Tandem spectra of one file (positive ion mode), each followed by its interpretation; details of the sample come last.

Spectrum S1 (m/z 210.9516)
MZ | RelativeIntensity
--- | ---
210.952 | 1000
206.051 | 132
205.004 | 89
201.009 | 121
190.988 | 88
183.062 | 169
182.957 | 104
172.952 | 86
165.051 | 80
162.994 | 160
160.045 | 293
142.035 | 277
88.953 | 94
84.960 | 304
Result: Neutral losses: CO to 182.957. No formula scored well. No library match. RT 0.2 min.

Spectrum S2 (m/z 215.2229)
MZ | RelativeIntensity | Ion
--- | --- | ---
198.196 | 112 | C11H24N3+
176.938 | 123 | 
158.927 | 82 | 
157.026 | 483 | 
129.139 | 142 | C7H17N2+
127.123 | 180 | C7H15N2+
121.065 | 134 | 
112.112 | 101 | C7H14N+
108.068 | 103 | 
86.097 | 183 | C5H12N+
84.960 | 152 | 
84.081 | 1000 | C5H10N+
72.081 | 189 | C4H10N+
70.066 | 157 | C4H8N+
Result: Tentative composition C11H27N4+. The call may need more than this one scan. RT 0.7 min.
Ranked candidates for C11H26N4 [M+H]+: C=NCCCNCCCCNCCCN 16%; 1,4,8,12-tetrazacyclopentadecane, C1CNCCCNCCNCCCNC1 4%; 1,4,7,11-tetrazacyclopentadecane, C1CCNCCNCCNCCCNC1 3%; not listed 77%

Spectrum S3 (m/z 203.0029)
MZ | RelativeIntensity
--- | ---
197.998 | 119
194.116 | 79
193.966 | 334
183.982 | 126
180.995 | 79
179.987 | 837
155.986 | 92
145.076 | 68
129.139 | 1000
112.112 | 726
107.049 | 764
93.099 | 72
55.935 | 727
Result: Fragments with one fitting formula: 107.049 C7H7O+. No formula scored well. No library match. RT 1.4 min.

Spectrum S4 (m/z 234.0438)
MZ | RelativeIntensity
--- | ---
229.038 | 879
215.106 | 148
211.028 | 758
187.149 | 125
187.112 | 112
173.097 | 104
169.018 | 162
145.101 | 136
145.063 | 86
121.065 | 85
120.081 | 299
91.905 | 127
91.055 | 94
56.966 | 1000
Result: Likely calcium adduct ion: CaC10H12NO3+. RT 2.9 min.

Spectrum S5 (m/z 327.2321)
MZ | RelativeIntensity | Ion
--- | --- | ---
327.231 | 1000 | C22H31O2+ (precursor)
253.195 | 362 | 
202.084 | 221 | 
171.117 | 114 | C13H15+
161.133 | 108 | C12H17+
159.117 | 126 | C12H15+
145.101 | 110 | C11H13+
121.102 | 104 | C9H13+
119.085 | 113 | C9H11+
107.086 | 106 | C8H11+
105.071 | 113 | C8H9+
95.086 | 117 | C7H11+
93.070 | 114 | C7H9+
81.071 | 131 | C6H9+
Result: Ion formula C22H31O2+; adduct and structure open. RT 3.8 min.

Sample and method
Sample origin: Rattus norvegicus
Acquired on: Q Exactive
Preparation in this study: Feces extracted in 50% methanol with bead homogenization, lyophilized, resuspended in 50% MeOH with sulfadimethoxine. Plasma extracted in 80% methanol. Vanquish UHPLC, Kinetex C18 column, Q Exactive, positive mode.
Sleep: sleep deprivation
Latitude and longitude as deposited: 42.06 N, 87.67 W
Extract: methanol-water methanol-water (1:1)
Time: time point 4
Treatment: control diet
Material: feces
Method: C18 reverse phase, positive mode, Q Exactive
Strain: Sprague Dawley
Project: ONR Primary - Stool and Plasma
Tags: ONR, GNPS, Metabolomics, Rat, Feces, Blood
